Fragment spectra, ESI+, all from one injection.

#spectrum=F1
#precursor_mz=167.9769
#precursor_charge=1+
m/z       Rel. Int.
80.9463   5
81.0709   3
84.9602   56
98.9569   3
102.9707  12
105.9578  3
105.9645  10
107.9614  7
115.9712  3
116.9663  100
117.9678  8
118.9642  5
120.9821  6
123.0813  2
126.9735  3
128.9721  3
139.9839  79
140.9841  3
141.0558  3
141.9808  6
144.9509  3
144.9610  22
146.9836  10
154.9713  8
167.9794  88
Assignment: Reads as inorganic or metal-containing ion. (p = 0.80). tR 15 s.

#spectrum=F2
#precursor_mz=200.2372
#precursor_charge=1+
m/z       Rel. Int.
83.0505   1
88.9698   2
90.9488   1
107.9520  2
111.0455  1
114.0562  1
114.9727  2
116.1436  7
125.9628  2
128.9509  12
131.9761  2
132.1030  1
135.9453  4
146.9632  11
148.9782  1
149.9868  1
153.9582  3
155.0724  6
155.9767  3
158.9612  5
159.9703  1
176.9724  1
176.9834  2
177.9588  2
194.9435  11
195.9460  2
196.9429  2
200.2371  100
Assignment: Tentative composition C13H30N+. A better scan would help confirm this. tR 15 s.

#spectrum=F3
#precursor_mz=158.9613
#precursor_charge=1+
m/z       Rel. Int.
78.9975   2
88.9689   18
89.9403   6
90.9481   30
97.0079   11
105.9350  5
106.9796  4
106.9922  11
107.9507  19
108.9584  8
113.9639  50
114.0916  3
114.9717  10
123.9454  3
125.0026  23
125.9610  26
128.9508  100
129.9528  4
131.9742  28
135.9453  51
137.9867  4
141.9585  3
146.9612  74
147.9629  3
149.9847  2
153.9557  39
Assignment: Reads as inorganic or metal-containing ion. (p = 0.80). tR 16 s.

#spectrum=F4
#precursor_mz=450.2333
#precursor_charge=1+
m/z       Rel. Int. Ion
83.0504   5         C5H7O+
111.0443  10        C6H7O2+
127.0770  4         C7H11O2+
129.0561  2
155.0701  100
156.0759  11
173.0808  22        C8H13O4+
199.0981  2
217.1069  18        C10H17O5+
389.1799  13        C18H29O9+
433.1502  4
433.2066  85        C20H33O10+
434.2102  22
Assignment: Likely 1,4,7,14,17,20-hexaoxacyclohexacosane-8,13,21,26-tetrone, O=C1CCCCC(=O)OCCOCCOC(=O)CCCCC(=O)OCCOCCO1 (C20H32O10, [M+NH4]+). Class: Carboxylic acids and derivatives. (p = 0.74). tR 16 s.
Chance of each structure for C20H32O10 [M+NH4]+: 1,4,7,14,17,20-hexaoxacyclohexacosane-8,13,21,26-tetrone, O=C1CCCCC(=O)OCCOCCOC(=O)CCCCC(=O)OCCOCCO1 74%; not listed 26%

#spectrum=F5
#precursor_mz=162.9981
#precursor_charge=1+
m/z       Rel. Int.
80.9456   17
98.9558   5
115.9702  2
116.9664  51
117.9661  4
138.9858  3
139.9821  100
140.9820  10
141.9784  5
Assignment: Reads as inorganic or metal-containing ion. (p = 0.80). tR 17 s.

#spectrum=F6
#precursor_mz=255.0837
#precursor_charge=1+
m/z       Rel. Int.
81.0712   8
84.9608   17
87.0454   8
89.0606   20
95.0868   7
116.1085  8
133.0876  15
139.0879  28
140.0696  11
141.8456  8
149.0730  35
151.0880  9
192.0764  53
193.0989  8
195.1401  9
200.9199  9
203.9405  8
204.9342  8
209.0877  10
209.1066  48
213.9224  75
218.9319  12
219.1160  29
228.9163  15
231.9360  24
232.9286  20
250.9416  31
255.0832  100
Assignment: Low-mass fragments fit 95.0868 C7H11+, 89.0606 C4H9O2+, 87.0454 C4H7O2+, 81.0712 C6H9+. Often a marker: 89.0606 (polyethylene glycol unit); isomers are possible. tR 17 s.

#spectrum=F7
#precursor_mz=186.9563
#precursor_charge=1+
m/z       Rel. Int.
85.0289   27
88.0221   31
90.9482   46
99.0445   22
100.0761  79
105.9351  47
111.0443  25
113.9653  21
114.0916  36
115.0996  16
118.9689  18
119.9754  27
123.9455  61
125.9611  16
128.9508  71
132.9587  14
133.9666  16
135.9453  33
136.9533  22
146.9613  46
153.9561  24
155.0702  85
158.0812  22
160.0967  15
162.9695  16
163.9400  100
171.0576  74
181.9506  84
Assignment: Reads as inorganic or metal-containing ion. A better scan would help confirm this. (p = 0.78). tR 18 s.

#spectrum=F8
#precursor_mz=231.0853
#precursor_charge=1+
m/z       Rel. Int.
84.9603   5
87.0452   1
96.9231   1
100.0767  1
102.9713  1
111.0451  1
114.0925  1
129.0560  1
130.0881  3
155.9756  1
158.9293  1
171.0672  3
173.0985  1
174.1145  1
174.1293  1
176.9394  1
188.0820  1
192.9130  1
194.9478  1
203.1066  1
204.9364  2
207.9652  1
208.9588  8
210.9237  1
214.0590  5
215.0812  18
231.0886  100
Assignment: Neutral losses: NH3 to 214.0590. Low-mass fragments fit 87.0452 C4H7O2+. tR 18 s.

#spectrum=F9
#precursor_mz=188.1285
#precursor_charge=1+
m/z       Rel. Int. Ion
84.0821   1         C5H10N+
84.9602   3
85.0290   2         C4H5O2+
87.0453   1         C4H7O2+
88.0228   1
88.0768   1
99.0445   2         C5H7O2+
100.0760  18        C5H10NO+
101.0804  1
114.0915  6         C6H12NO+
115.0996  5
116.1074  2         C6H14NO+
128.0723  1         C6H10NO2+
129.0561  1         C6H9O3+
130.1605  2
142.1604  1
144.1035  1         C7H14NO2+
145.0514  1
145.0759  7
149.0725  1
155.0701  1
160.0968  3         C7H14NO3+
161.0831  1
162.0929  1
164.9624  1
171.0574  16
172.0585  2
188.1281  100       C9H18NO3+ precursor
Assignment: Tentative composition C9H18NO3+. (p = 0.75). tR 19 s.

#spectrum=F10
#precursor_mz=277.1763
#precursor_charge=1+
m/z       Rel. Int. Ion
80.9491   2
84.9611   10
87.0454   5         C4H7O2+
100.0761  49        C5H10NO+
102.0920  3         C5H12NO+
112.0773  14        C6H10NO+
114.0917  8         C6H12NO+
128.0718  2
130.0880  40        C6H12NO2+
130.1605  2
131.0914  4
132.1036  4         C6H14NO2+
149.0255  7
155.0717  2
159.0907  2
173.0831  6
174.1124  65        C8H16NO3+
175.1158  8
217.1100  3
226.0524  2
230.8835  2
232.8796  2
237.9108  2
251.0478  2
255.8786  6
261.1367  2
262.0181  2
277.1757  100       C12H25N2O5+ precursor
Assignment: Ion C12H25N2O5+, likely [M+H]+ of C12H24N2O5; structure open. Class: Oxazinanes. (p = 0.90). tR 19 s.
Chance of each structure for C12H24N2O5 [M+H]+: [O-][N+]1(CCOCC[N+]2([O-])CCOCC2)CCOCC1 (in silico) 15%; 4-[2-(2-morpholin-4-yloxyethoxy)ethoxy]morpholine, C(CON1CCOCC1)OCCON1CCOCC1 4%; not listed 81%

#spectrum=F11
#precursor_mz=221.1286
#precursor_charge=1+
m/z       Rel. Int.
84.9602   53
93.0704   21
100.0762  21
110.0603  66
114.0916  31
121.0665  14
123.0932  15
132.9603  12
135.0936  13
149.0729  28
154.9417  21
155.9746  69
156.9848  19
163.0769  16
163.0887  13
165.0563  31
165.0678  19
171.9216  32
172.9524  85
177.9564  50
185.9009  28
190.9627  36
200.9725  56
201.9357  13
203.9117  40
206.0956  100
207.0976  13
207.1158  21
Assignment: Neutral losses: C4H8 to 165.0678. Low-mass fragments fit 123.0932 C7H11N2+, 93.0704 C7H9+. tR 20 s.

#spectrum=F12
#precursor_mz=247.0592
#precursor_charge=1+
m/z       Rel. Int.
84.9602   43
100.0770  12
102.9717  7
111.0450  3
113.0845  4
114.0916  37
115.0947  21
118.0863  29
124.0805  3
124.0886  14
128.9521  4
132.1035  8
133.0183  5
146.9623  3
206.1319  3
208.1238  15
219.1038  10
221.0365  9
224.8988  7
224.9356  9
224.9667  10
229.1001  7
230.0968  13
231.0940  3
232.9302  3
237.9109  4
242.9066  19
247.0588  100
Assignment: Tentative composition C9H12KN4O2+. This ion alone may not settle the call. tR 20 s.

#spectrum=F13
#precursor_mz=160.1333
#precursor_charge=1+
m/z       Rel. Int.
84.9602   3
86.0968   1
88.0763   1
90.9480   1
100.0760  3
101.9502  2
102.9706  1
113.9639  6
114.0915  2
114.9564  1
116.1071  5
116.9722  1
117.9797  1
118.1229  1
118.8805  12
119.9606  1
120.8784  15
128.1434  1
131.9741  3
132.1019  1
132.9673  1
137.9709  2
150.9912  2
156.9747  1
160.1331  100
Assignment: The ion is C8H18NO2+. tR 20 s.

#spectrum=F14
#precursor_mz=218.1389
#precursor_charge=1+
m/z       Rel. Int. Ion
84.9602   6
87.0455   2         C4H7O2+
100.0761  8         C5H10NO+
111.0457  5         C6H7O2+
114.0916  45        C6H12NO+
115.0964  5
116.1073  3         C6H14NO+
118.0879  3         C5H12NO2+
118.8804  3
126.1294  2         C8H16N+
129.0547  2         C6H9O3+
136.8507  4
146.0832  2
154.9421  8
155.0702  9
156.0739  3
172.1331  4         C9H18NO2+
172.9527  33
173.0813  4         C8H13O4+
174.0907  2
174.1125  33        C8H16NO3+
175.1161  3
177.8807  2
190.9644  13
195.8884  11
195.9691  3
196.8913  4
218.1388  100       C10H20NO4+ precursor
Assignment: Tentative composition C10H20NO4+. (p = 0.75). tR 21 s.

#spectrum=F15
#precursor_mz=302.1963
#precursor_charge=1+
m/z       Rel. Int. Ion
81.0705   6         C6H9+
84.0821   4         C5H10N+
84.9603   6
85.0662   3         C5H9O+
102.0917  76        C5H12NO+
103.0962  4
123.1169  22        C9H15+
124.1217  3
128.1086  3         C7H14NO+
132.1034  3         C6H14NO2+
145.0495  9         C6H9O4+
155.0722  3
162.0782  11
172.9522  4
174.1123  21        C8H16NO3+
202.1072  45        C9H16NO4+
203.1104  5
302.1958  100       C15H28NO5+ precursor
Assignment: Tentatively CC1(C)CC(OC(=O)CCC(=O)O)CC(C)(C)N1CCO or a related isomer (C15H27NO5, [M+H]+). (p = 0.50). tR 21 s.
Chance of each structure for C15H27NO5 [M+H]+: CC1(C)CC(O)CC(C)(C)N1CCOC(=O)CCC(=O)O 30%; CC1(C)CC(OC(=O)CCC(=O)O)CC(C)(C)N1CCO 30%; not listed 40%

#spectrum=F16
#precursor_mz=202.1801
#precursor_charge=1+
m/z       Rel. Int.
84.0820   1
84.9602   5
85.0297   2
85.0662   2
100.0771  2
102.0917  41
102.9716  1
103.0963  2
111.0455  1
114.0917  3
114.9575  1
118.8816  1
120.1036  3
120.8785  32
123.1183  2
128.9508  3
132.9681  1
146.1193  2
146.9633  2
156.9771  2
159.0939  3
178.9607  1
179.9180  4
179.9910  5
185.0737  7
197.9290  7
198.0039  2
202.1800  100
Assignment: Tentatively 4-Hydroxy-1-(2-hydroxyethyl)-2,2,6,6-tetramethylpiperidine, CC1(C)CC(O)CC(C)(C)N1CCO or a related isomer (C11H23NO2, [M+H]+). tR 22 s.

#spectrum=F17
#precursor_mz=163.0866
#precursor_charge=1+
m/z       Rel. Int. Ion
75.9359   3
84.9603   6
86.0976   2
100.9673  4
115.9542  4
116.9532  2
116.9636  3
117.9701  3
118.0879  5
118.1229  3
118.9690  5
118.9790  2
119.0605  15        C7H7N2+
119.9752  4
121.0762  11        C7H9N2+
122.0841  11
123.0918  5
128.9524  6
132.9570  6
133.9647  5
134.9741  4
142.0395  3
146.9631  4
147.0552  28        C8H7N2O+
149.9403  3
150.0162  2
150.9674  3
163.0865  100       C9H11N2O+ precursor
Assignment: Ion C9H11N2O+, likely [M+H]+ of C9H10N2O; structure open. (p = 0.84). tR 22 s.

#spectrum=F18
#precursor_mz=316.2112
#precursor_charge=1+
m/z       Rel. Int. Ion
84.0818   4         C5H10N+
84.9607   3
87.0455   2
99.0453   4         C5H7O2+
102.0918  27        C5H12NO+
114.0927  2
115.0405  3         C5H7O3+
123.1182  8         C9H15+
130.1608  3
159.0650  19        C7H11O4+
176.0915  20        C7H14NO4+
212.9712  3
214.9656  3
216.1230  83        C10H18NO4+
217.1270  17
316.2112  100       C16H30NO5+ precursor
Assignment: [M+H]+ of C16H29NO5; best candidate, uncertain: COC(=O)CCC(=O)OCCN1C(C)(C)CC(O)CC1(C)C. (p = 0.63). tR 22 s.
Chance of each structure for C16H29NO5 [M+H]+: COC(=O)CCC(=O)OCCN1C(C)(C)CC(O)CC1(C)C 63%; C=C(CC(=O)OC)OOCCN1C(C)(C)CC(O)CC1(C)C 6%; COC(=O)CCC(=O)OCCN1C(C)(C)CCC(O)C1(C)C 3%; not listed 28%

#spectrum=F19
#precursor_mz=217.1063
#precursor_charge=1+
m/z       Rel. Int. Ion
83.0505   15        C5H7O+
84.9602   6
87.0454   5         C4H7O2+
89.0601   5         C4H9O2+
100.0762  6
101.0600  10        C5H9O2+
111.0443  45        C6H7O2+
112.0487  3
114.0915  100
115.0963  7
127.0755  6         C7H11O2+
128.9524  4
129.0547  17        C6H9O3+
134.8544  4
154.9419  5
155.0701  91
156.0736  9
172.9532  23
173.0807  51        C8H13O4+
174.0848  7
174.1123  39
190.9549  5
190.9687  6
193.8898  9
195.8882  14
199.0970  6         C10H15O4+
200.0460  5
217.1094  85        C10H17O5+ precursor
Assignment: Tentative composition C10H17O5+. (p = 0.55). tR 22 s.

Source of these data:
Sample origin: Homo sapiens
Acquired on: Q Exactive
Preparation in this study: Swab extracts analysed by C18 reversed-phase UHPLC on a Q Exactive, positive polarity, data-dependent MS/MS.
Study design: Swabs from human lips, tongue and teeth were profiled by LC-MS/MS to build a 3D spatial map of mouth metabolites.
Method: C18 RP-UHPLC, Q Exactive, positive mode
Material: mouth swab
Data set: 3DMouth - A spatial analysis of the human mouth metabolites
